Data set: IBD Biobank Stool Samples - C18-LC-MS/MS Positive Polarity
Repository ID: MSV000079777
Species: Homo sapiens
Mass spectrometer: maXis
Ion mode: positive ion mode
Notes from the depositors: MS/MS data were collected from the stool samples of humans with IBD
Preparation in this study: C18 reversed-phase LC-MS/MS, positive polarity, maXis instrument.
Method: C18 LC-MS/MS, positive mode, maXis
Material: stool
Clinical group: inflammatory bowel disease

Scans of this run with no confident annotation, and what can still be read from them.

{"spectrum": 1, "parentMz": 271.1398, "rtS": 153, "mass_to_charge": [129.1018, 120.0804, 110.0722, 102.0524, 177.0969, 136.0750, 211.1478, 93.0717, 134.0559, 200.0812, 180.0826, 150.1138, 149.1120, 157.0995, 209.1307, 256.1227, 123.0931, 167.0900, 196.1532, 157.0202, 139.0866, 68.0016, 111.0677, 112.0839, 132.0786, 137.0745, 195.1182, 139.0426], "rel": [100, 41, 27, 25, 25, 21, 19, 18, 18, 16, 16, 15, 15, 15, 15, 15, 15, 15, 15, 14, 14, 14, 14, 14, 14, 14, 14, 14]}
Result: Candidate ion formulas, none certain: C11H19N4O4+, score 0.09. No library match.

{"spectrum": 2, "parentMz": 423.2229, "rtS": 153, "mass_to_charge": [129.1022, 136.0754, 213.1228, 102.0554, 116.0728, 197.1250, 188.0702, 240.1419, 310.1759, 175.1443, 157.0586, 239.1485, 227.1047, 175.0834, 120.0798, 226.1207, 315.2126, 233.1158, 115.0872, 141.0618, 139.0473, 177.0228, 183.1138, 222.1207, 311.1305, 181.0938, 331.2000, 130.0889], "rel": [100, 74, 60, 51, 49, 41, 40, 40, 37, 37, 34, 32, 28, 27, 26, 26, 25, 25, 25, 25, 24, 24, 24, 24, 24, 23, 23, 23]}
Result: Ion formula probably C20H31N4O6+.
Peaks:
  m/z 102.0554 C4H8NO2+
  m/z 115.0872 C5H11N2O+
  m/z 136.0754 C8H10NO+
  m/z 175.1443 C8H19N2O2+
  m/z 188.0702 C11H10NO2+
  m/z 197.1250 C5H17N4O4+
  m/z 213.1228 C10H17N2O3+
  m/z 233.1158 C14H17O3+
  m/z 310.1759 C15H24N3O4+
  m/z 331.2000 C19H27N2O3+

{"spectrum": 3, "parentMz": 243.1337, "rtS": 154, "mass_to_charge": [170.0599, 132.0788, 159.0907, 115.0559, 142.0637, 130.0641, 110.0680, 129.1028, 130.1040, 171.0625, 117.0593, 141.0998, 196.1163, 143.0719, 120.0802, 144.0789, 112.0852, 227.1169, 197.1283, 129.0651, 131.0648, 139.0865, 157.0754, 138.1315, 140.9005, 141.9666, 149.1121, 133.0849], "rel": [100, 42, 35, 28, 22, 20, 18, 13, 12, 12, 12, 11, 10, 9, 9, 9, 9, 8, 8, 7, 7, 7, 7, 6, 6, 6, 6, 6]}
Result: Small ions: 129.0651 C5H9N2O2+. No formula scored well. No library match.

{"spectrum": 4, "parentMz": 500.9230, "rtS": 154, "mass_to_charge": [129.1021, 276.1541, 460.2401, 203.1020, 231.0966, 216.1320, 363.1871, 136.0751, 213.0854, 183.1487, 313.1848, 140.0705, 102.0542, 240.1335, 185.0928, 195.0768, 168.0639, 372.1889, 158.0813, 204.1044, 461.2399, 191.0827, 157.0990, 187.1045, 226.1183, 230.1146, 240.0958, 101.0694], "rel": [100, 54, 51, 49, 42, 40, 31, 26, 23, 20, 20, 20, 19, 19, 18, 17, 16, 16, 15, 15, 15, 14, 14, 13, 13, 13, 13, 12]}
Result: Small ions: 158.0813 C7H12NO3+, 102.0542 C4H8NO2+, 101.0694 C4H9N2O+. No formula scored well. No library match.

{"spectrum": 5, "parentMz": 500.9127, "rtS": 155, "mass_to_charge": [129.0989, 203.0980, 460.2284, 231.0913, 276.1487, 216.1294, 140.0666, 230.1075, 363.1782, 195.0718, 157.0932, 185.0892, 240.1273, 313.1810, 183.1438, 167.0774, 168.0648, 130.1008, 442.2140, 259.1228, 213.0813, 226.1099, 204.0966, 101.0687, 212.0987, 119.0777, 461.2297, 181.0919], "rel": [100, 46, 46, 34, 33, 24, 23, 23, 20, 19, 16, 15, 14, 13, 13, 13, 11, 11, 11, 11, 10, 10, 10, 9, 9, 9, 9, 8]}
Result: No formula scored well. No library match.

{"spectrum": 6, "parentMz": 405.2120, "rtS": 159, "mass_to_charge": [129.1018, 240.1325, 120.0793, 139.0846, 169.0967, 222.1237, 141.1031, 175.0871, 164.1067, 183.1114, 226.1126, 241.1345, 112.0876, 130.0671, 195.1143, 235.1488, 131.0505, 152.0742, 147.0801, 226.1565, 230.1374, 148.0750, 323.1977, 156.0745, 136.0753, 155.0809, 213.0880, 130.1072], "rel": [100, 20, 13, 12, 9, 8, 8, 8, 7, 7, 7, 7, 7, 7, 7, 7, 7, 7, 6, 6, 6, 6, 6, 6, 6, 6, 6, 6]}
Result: No formula scored well. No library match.

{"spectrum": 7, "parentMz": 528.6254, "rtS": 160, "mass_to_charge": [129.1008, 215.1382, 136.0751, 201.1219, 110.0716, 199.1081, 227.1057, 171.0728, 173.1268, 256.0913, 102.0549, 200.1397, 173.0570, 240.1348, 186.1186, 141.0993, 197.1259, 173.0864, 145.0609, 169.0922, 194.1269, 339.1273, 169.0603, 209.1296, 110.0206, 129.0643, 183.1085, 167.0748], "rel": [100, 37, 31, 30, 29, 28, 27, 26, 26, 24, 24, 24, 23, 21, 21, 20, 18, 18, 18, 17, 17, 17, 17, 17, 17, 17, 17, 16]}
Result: Small ions: 102.0549 C4H8NO2+. No formula scored well. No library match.

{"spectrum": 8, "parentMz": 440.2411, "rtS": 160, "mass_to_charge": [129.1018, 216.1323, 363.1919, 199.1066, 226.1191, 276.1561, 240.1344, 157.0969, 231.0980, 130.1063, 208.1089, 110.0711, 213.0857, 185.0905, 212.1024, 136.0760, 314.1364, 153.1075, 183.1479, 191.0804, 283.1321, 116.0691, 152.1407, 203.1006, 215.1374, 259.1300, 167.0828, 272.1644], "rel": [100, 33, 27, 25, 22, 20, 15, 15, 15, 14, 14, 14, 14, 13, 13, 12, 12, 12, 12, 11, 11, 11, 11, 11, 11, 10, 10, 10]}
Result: Small ions: 136.0760 C8H10NO+, 116.0691 C5H10NO2+. No formula scored well. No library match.
